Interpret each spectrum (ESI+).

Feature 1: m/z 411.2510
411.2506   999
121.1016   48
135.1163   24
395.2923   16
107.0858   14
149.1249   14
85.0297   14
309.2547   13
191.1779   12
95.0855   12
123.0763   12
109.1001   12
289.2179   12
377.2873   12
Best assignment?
Ion formula probably C24H36NaO4+. (p = 0.77). Retention time: 5.8 min.
Possible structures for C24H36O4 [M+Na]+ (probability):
7alpha-hydroxy-3-oxochol-4-en-24-oate, CC(CCC(=O)O)C1CCC2C3C(O)CC4=CC(=O)CCC4(C)C3CCC12C, p=0.12
not listed, p=0.88
Peaks:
95.0855: C7H11+
107.0858: C8H11+
121.1016: C9H13+
135.1163: C10H15+
411.2506: precursor

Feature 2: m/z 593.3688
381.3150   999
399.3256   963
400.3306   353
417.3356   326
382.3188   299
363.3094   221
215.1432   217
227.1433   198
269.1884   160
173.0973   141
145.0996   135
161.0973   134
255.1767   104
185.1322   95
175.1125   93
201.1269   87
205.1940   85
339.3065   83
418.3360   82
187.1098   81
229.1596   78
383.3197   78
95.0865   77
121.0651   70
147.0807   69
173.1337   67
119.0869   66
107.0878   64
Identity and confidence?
C33H53O9+; most likely C33H52O9 as [M+H]+. No structure assigned. (p = 0.74). Retention time: 6.0 min.
Peaks:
95.0865: C7H11+
121.0651: C8H9O+
147.0807: C10H11O+
175.1125: C12H15O+
185.1322: C14H17+
201.1269: C14H17O+
215.1432: C15H19O+
227.1433: C16H19O+
229.1596: C16H21O+
381.3150: C27H41O+
399.3256: C27H43O2+ (C6H10O7 lost)
417.3356: C27H45O3+ (C6H8O6 lost)

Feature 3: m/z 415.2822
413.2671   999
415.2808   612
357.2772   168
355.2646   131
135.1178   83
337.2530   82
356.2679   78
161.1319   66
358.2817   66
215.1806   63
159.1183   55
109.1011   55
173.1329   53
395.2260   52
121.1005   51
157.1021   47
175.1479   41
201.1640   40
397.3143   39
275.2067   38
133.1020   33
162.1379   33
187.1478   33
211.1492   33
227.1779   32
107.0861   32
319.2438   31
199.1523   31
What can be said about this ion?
The ion is C24H40NaO4+. Possibly formed in the source. Retention time: 6.1 min.

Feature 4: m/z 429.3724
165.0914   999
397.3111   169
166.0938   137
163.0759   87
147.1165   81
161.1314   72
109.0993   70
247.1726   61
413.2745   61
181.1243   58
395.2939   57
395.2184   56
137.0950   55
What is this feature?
Ion formula probably C29H49O2+. This scan alone may not settle the call. (p = 0.78). Retention time: 6.1 min.
Peaks:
147.1165: C11H15+
163.0759: C10H11O2+
165.0914: C10H13O2+

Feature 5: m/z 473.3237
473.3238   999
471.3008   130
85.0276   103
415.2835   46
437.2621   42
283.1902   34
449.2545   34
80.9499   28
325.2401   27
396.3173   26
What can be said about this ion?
The ion is C27H46NaO5+. This scan alone may not settle the call. Retention time: 6.1 min.

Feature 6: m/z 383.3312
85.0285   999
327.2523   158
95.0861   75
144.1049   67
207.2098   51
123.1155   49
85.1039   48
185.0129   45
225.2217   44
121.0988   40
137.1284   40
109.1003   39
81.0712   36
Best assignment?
The ion is C27H43O+. This scan alone may not settle the call. Much of the strong signal is not assigned to this ion. Retention time: 6.2 min.

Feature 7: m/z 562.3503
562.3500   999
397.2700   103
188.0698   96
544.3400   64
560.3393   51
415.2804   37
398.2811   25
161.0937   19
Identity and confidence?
The ion is C33H49NNaO5+. Class: Steroids and steroid derivatives. (p = 0.99). Retention time: 6.3 min.
Peaks:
161.0937: C9H14NaO+
188.0698: C11H10NO2+
398.2811: C27H37NNa+ (C6H12O5 lost)
544.3400: C33H47NNaO4+ (H2O lost)
562.3500: precursor

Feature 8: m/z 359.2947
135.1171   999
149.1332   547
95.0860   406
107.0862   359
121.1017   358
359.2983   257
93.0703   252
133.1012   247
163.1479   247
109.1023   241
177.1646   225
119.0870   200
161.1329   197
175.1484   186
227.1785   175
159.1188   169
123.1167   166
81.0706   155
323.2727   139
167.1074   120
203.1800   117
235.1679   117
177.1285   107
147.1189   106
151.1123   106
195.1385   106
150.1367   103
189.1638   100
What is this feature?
Tentatively Lithocholic acid, CC(CCC(=O)O)C1CCC2C3CCC4CC(O)CCC4(C)C3CCC12C (C24H40O3, [M+H-H2O]+). Class: Steroids and steroid derivatives. (p = 0.59). Retention time: 7.0 min.
Possible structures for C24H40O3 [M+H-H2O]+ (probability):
Lithocholic acid, CC(CCC(=O)O)C1CCC2C3CCC4CC(O)CCC4(C)C3CCC12C, p=0.59
CC(CCC(=O)O)C1CCC2C3CCC4CCCC(O)C4(C)C3CCC12C, p=0.04
7alpha-Hydroxy-5beta-cholan-24-oic Acid, CC(CCC(=O)O)C1CCC2C3C(O)CC4CCCCC4(C)C3CCC12C, p=0.03
not listed, p=0.34
Peaks:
81.0706: C6H9+
93.0703: C7H9+
95.0860: C7H11+
107.0862: C8H11+
121.1017: C9H13+
123.1167: C9H15+
133.1012: C10H13+
135.1171: C10H15+
149.1332: C11H17+
151.1123: C10H15O+
161.1329: C12H17+ (C12H22O2 lost)
163.1479: C12H19+ (C12H20O2 lost)
167.1074: C10H15O2+ (C14H24 lost)
175.1484: C13H19+ (C11H20O2 lost)
177.1646: C13H21+ (C11H18O2 lost)
189.1638: C14H21+ (C10H18O2 lost)
195.1385: C12H19O2+ (C12H20 lost)
203.1800: C15H23+ (C9H16O2 lost)
227.1785: C17H23+ (C7H16O2 lost)
323.2727: C24H35+ (2 H2O lost)
359.2983: precursor

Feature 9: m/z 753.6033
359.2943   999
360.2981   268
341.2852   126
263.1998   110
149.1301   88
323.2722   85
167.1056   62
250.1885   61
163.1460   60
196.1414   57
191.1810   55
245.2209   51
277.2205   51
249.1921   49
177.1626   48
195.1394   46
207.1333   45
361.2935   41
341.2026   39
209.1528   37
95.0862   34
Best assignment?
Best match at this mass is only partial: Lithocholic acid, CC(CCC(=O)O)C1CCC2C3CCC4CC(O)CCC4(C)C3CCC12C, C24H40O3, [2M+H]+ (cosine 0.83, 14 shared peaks). Retention time: 7.0 min.

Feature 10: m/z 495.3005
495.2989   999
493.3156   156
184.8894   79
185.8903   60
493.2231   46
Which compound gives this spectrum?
Ion formula probably C33H39N2O2+. This scan alone may not settle the call. Retention time: 9.2 min.

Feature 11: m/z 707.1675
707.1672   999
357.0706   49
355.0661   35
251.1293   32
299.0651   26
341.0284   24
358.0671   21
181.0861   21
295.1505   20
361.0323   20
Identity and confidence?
Likely siloxane background ion. This scan alone may not settle the call. (p = 0.93). Retention time: 9.5 min.

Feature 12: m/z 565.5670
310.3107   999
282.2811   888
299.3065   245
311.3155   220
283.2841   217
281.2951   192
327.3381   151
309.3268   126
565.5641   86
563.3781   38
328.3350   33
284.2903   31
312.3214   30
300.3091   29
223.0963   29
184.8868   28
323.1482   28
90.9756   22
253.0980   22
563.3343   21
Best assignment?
Ion formula probably C36H73N2O2+. This spectrum alone may not be enough to confirm it. (p = 0.83). Retention time: 9.8 min.
Possible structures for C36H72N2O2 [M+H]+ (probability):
N-[2-(hexadecanoylamino)ethyl]octadecanamide, CCCCCCCCCCCCCCCCCC(=O)NCCNC(=O)CCCCCCCCCCCCCCC, p=0.11
CCCCCCCCCCCCCCCC(=O)NCCN(CC)C(=O)CCCCCCCCCCCCCCC (in silico), p=0.05
not listed, p=0.84
Peaks:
281.2951: C18H37N2+
299.3065: C18H39N2O+
309.3268: C20H41N2+
310.3107: C20H40NO+
327.3381: C20H43N2O+
565.5641: precursor

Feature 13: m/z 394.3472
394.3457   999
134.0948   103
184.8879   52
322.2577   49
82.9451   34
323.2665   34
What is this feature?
The ion is C28H44N+. This scan alone may not settle the call. Retention time: 9.9 min.

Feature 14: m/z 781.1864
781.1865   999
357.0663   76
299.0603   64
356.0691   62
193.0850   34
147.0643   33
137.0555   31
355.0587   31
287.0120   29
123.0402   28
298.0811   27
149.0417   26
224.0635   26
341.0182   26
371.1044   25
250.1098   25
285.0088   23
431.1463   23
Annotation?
Likely siloxane background ion. This scan alone may not settle the call. (p = 0.93). Retention time: 10.0 min.

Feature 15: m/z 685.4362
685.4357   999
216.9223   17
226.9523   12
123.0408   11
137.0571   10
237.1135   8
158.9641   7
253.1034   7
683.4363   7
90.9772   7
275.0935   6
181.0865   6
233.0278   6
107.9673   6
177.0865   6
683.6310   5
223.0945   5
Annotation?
The ion is C42H63NaO4P+. This ion alone may not settle the call. Retention time: 11.2 min.

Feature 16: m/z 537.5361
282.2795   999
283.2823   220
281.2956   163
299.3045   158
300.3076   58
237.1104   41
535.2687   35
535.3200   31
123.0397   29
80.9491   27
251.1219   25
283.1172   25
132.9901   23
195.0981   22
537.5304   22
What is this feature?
C34H69N2O2+; most likely C34H68N2O2 as [M+H]+. No structure assigned. This scan alone may not settle the call. (p = 0.73). Retention time: 11.4 min.
Possible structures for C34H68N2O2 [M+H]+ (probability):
N-[2-(hexadecanoylamino)ethyl]hexadecanamide, CCCCCCCCCCCCCCCC(=O)NCCNC(=O)CCCCCCCCCCCCCCC, p=0.32
2-hexyl-N-[2-(2-hexyldecanoylamino)ethyl]decanamide, CCCCCCCCC(CCCCCC)C(=O)NCCNC(=O)C(CCCCCC)CCCCCCCC, p=0.05
not listed, p=0.63
Peaks:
281.2956: C18H37N2+
282.2795: C18H36NO+
537.5304: precursor

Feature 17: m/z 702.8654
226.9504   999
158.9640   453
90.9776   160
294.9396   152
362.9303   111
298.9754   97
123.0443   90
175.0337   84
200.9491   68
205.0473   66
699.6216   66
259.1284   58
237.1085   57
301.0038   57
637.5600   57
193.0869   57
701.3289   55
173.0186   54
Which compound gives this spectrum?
Ranked ion formulas (unconfirmed): C14H15BrCl2N2NaO20+ (61% of fragment height). If right, neutral C14H15BrCl2N2O20, [M+Na]+. Assuming C14H15BrCl2N2NaO20+: peaks explained: 205.0473 C9H10NaO4+, 173.0186 C5H5N2O5+, 123.0443 C7H7O2+. Retention time: 11.6 min.

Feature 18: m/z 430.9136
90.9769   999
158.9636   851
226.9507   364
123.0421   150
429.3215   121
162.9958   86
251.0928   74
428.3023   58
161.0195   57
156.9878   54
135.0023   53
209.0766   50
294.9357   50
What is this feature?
Probably not a sample metabolite as such: salt cluster ion, C6H6O12Na7+. (p = 0.84). Retention time: 11.8 min.

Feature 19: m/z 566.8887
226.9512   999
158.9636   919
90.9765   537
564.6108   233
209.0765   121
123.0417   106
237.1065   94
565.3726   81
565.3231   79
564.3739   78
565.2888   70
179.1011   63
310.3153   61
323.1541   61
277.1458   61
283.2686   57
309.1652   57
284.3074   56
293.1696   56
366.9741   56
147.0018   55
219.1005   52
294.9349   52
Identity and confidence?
Likely inorganic or metal-containing ion. (p = 0.80). Retention time: 11.8 min.

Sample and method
Source: Acinonyx jubatus
MS platform: maXis
Time: DAY 10
Health: healthy
Treatment: diet change to new meat diet
Method: C18 positive ESI maXis
Material: feces
Data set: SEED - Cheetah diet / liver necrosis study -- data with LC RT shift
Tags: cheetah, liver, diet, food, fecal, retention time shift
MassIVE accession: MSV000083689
